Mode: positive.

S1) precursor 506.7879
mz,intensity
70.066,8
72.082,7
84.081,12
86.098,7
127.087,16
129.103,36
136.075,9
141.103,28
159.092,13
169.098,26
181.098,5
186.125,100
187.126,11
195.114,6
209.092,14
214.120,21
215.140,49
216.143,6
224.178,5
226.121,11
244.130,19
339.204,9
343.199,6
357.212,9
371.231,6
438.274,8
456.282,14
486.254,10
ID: Small ions: 169.098 C8H13N2O2+, 159.092 C10H11N2+, 141.103 C7H13N2O+, 129.103 C6H13N2O+, 86.098 C5H12N+, 84.081 C5H10N+. It comes off at 202 s.

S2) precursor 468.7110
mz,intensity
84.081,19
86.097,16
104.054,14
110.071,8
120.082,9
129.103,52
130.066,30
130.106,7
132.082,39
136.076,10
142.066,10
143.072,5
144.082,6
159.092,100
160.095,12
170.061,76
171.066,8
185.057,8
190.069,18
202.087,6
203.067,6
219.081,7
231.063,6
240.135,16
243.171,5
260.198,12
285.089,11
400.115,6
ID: Small ions: 159.092 C10H11N2+, 144.082 C10H10N+, 142.066 C10H8N+, 132.082 C9H10N+, 130.066 C9H8N+, 129.103 C6H13N2O+, 120.082 C8H10N+, 86.097 C5H12N+, 84.081 C5H10N+. Often a marker: 159.092 (tryptophan immonium), 130.066 (indole methylene), 86.097 (leucine or isoleucine immonium); isomers are possible. It comes off at 203 s.

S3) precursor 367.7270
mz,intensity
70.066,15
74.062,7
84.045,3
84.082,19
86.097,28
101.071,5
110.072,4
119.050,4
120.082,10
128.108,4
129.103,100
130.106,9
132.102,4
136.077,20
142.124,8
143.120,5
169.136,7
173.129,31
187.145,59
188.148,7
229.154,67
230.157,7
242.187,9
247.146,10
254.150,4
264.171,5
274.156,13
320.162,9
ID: Small ions: 136.077 C8H10NO+, 120.082 C8H10N+, 101.071 C4H9N2O+, 86.097 C5H12N+, 84.082 C5H10N+, 70.066 C4H8N+. Often a marker: 136.077 (tyrosine immonium), 86.097 (leucine or isoleucine immonium), 84.082 (lysine or pipecolate immonium); isomers are possible. It comes off at 204 s.

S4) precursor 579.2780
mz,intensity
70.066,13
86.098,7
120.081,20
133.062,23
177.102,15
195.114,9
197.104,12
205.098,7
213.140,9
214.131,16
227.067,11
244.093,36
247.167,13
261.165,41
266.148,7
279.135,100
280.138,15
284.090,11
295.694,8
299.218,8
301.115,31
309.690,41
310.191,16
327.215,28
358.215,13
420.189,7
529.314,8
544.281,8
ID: Small ions: 120.081 C8H10N+, 70.066 C4H8N+. Often a marker: 120.081 (phenylalanine immonium); isomers are possible. It comes off at 204 s.

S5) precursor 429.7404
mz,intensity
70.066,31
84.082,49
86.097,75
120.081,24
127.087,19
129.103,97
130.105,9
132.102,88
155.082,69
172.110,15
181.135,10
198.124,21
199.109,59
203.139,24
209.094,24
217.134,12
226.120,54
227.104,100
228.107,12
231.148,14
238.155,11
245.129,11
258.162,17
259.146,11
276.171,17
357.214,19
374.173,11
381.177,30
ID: Small ions: 155.082 C7H11N2O2+, 129.103 C6H13N2O+, 127.087 C6H11N2O+, 120.081 C8H10N+, 86.097 C5H12N+, 84.082 C5H10N+, 70.066 C4H8N+. Often a marker: 120.081 (phenylalanine immonium), 86.097 (leucine or isoleucine immonium), 84.082 (lysine or pipecolate immonium); isomers are possible. It comes off at 205 s.

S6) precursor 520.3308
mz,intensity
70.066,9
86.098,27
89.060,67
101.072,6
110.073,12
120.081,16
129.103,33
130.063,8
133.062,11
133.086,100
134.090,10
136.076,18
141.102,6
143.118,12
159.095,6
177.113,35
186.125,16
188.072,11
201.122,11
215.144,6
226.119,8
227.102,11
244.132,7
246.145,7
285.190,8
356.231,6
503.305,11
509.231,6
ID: Mass differences fit NH3 to 503.305. Small ions: 129.103 C6H13N2O+, 120.081 C8H10N+, 101.072 C4H9N2O+, 89.060 C4H9O2+. Often a marker: 120.081 (phenylalanine immonium), 89.060 (polyethylene glycol unit); isomers are possible. It comes off at 206 s.

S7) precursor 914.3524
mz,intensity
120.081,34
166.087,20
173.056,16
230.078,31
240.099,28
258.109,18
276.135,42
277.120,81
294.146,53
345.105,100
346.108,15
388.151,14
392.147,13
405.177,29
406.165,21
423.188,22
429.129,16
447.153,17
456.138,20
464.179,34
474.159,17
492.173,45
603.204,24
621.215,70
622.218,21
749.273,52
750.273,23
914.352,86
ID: Small ions: 173.056 C6H9N2O4+, 120.081 C8H10N+. Often a marker: 120.081 (phenylalanine immonium); isomers are possible. It comes off at 210 s.

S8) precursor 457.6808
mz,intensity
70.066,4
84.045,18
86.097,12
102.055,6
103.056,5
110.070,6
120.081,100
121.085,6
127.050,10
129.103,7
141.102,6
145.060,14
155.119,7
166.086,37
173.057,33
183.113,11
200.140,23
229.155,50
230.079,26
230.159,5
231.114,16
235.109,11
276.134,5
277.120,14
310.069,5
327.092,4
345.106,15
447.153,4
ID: Small ions: 173.057 C6H9N2O4+, 155.119 C8H15N2O+, 129.103 C6H13N2O+, 127.050 C5H7N2O2+, 120.081 C8H10N+, 102.055 C4H8NO2+, 86.097 C5H12N+, 84.045 C4H6NO+. Often a marker: 120.081 (phenylalanine immonium), 84.045 (glutamate or glutamine fragment); isomers are possible. It comes off at 210 s.

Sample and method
Species: Homo sapiens
Instrument: maXis
This injection: extract: methanol; time: time point 3; material: saliva
Project: SEED - Saliva Metabolomics
